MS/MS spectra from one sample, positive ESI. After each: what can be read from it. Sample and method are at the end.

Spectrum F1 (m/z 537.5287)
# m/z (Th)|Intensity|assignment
83.086|7|C6H11+
226.963|10|
249.137|5|
256.258|20|
281.295|35|C18H37N2+
282.280|98|C18H36NO+
283.279|28|
284.274|6|
284.292|8|C18H38NO+
298.326|7|
299.303|100|C18H39N2O+
300.301|27|
300.342|9|
301.308|7|
310.291|5|
311.292|11|C20H39O2+
419.353|4|
537.531|38|C34H69N2O2+ (precursor)
Tentatively N-[2-(hexadecanoylamino)ethyl]hexadecanamide, CCCCCCCCCCCCCCCC(=O)NCCNC(=O)CCCCCCCCCCCCCCC or a related isomer (C34H68N2O2, [M+H]+). This scan alone may not settle the call. Elutes at 3.6 min.
Chance of each structure for C34H68N2O2 [M+H]+: N-[2-(hexadecanoylamino)ethyl]hexadecanamide, CCCCCCCCCCCCCCCC(=O)NCCNC(=O)CCCCCCCCCCCCCCC 0.61; none of these 0.39

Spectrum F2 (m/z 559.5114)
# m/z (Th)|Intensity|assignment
97.100|1|C7H13+
283.243|1|C21H31+
284.268|2|
376.339|1|
559.517|100|C34H68N2NaO2+ (precursor)
Likely formula C34H68N2O2 ([M+Na]+, ion C34H68N2NaO2+). Another ion of the same compound would help confirm this. Elutes at 3.7 min.

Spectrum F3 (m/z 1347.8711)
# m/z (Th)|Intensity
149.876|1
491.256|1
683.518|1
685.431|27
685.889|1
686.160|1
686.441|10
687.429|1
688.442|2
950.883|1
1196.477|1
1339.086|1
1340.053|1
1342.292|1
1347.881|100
The ion is C84H126NaO8P2+. Another ion of the same compound would help confirm this. Elutes at 3.7 min.

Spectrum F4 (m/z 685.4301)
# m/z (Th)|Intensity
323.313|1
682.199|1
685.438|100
The ion is C42H63NaO4P+. Another ion of the same compound would help confirm this. Elutes at 3.8 min.

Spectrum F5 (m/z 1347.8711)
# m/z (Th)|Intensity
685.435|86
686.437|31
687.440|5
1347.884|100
The ion is C84H126NaO8P2+. Another ion of the same compound would help confirm this. Some main peaks are unassigned, so the spectrum may be mixed. Elutes at 3.7 min.

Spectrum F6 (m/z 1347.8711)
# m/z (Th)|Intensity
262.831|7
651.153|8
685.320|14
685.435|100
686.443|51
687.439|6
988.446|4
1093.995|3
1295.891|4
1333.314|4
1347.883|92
The ion is C84H126NaO8P2+. Another ion of the same compound would help confirm this. Some main peaks are unassigned, so the spectrum may be mixed. Elutes at 3.8 min.

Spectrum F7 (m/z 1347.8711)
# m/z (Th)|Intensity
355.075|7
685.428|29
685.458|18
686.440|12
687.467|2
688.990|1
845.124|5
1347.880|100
The ion is C84H126NaO8P2+. Another ion of the same compound would help confirm this. Elutes at 3.8 min.

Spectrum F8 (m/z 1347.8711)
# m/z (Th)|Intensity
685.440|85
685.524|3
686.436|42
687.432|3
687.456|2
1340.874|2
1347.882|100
The ion is C84H126NaO8P2+. Another ion of the same compound would help confirm this. Some main peaks are unassigned, so the spectrum may be mixed. Elutes at 3.7 min.

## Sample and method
Species: Antarctic bacteria
Instrument: Agilent QTOF
Treatment: untreated control
Medium: R2YE
Title: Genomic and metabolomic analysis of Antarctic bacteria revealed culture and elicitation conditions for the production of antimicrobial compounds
Keywords: Metabolome, Antarctic, Bacteria
